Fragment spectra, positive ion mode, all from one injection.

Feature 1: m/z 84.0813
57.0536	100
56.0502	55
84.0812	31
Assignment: Likely formula C5H9N ([M+H]+, ion C5H10N+). Elutes at 9.9 min.

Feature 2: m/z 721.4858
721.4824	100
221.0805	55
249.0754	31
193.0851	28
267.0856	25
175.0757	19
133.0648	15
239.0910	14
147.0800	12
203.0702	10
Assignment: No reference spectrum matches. Formula candidates: C41H69O10+ 0.12. Elutes at 9.9 min.

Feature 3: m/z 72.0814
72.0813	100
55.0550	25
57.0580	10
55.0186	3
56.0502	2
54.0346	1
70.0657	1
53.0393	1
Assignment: Likely formula C4H9N ([M+H]+, ion C4H10N+). Estimated probability 0.90. Elutes at 9.9 min.
Peaks:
- 72.0813 precursor
- 56.0502 C3H6N+ loss of CH4
- 55.0550 C4H7+ loss of NH3
Candidates, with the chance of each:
- Pyrrolidine, C1CCNC1 as [M+H]+: 24%
- 1-amino-2-methylpropan-2-ol, CC(C)(O)CN as [M+H-H2O]+: 5%
- something else: 71%

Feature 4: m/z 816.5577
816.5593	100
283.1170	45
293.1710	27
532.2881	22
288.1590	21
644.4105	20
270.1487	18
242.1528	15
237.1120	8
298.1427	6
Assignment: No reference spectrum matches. No confident formula. Elutes at 9.9 min.

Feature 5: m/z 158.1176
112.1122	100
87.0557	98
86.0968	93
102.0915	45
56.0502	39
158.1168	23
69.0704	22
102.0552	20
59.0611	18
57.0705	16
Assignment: Likely formula C8H15NO2 ([M+H]+, ion C8H16NO2+). Estimated probability 0.84. Elutes at 10.0 min.
Peaks:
- 158.1168 precursor
- 112.1122 C7H14N+ loss of CH2O2
- 102.0915 C5H12NO+ loss of C3H4O
- 102.0552 C4H8NO2+ loss of C4H8
- 86.0968 C5H12N+ loss of C3H4O2
- 69.0704 C5H9+ loss of C3H7NO2
- 57.0705 C4H9+ loss of C4H7NO2
- 56.0502 C3H6N+ loss of C5H10O2
Candidates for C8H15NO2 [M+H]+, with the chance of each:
- 2-(ethenylamino)-4-methylpentanoic acid, C=CNC(CC(C)C)C(=O)O: 12%
- 2-methyl-4-(2-methylpropyl)-1,3-oxazolidin-5-one, CC(C)CC1NC(C)OC1=O: 4%
- something else: 84%

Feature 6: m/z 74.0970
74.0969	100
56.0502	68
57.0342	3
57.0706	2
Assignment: Ion formula probably C4H12N+. Elutes at 10.0 min.

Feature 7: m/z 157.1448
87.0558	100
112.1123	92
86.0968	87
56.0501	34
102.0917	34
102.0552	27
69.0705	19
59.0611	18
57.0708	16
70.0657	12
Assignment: Likely formula C7H16N4 ([M+H]+, ion C7H17N4+). Elutes at 10.0 min.

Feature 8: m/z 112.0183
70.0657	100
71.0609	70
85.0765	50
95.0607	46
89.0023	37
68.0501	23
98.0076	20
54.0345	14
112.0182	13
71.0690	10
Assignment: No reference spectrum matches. No confident formula. Elutes at 10.0 min.

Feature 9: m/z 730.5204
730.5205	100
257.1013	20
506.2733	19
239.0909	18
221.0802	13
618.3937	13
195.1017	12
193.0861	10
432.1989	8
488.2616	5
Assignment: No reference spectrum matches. No confident formula. Elutes at 10.0 min.

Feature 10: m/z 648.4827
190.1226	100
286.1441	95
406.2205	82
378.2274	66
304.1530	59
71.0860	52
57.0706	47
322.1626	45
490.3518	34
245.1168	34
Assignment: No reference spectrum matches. No confident formula. Fragments with one fitting formula: 71.0860 C5H11+, 57.0706 C4H9+. Elutes at 10.0 min.

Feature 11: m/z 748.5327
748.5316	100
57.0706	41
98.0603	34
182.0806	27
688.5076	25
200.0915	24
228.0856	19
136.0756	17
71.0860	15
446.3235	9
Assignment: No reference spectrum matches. Formula candidates: C43H75NO7P+ 0.11. Fragments with one fitting formula: 71.0860 C5H11+, 57.0706 C4H9+. Elutes at 10.0 min.

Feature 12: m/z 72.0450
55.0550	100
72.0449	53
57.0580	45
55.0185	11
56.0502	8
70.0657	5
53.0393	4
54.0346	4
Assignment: The ion is C3H6NO+. Possibly formed in the source. Elutes at 10.0 min.

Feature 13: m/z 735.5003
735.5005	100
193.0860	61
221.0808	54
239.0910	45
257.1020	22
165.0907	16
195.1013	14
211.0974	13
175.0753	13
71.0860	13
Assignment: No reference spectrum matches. No confident formula. Fragments with one fitting formula: 71.0860 C5H11+. Elutes at 10.0 min.

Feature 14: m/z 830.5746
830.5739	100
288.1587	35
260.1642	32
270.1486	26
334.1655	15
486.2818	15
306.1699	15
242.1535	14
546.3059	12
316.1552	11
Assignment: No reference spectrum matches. No confident formula. Elutes at 10.0 min.

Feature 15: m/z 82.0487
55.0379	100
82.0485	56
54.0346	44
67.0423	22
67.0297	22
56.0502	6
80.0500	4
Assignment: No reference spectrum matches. No confident formula. Mass differences fit HCN to 55.0379. Elutes at 10.0 min.

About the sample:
Mass spectrometer: Q Exactive Plus
Preparation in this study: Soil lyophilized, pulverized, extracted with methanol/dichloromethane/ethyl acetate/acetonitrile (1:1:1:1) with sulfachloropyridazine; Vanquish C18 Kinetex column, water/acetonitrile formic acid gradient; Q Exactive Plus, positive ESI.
Sample: method: C18 reverse phase, positive mode, Q Exactive Plus; setting: city: Choctaw; extract: methanol/dichloromethane/ethyl acetate/acetonitrile 1:1:1:1; material: backyard soil; state: OK
Study: Universtiy of Oklahoma USA soils 2019
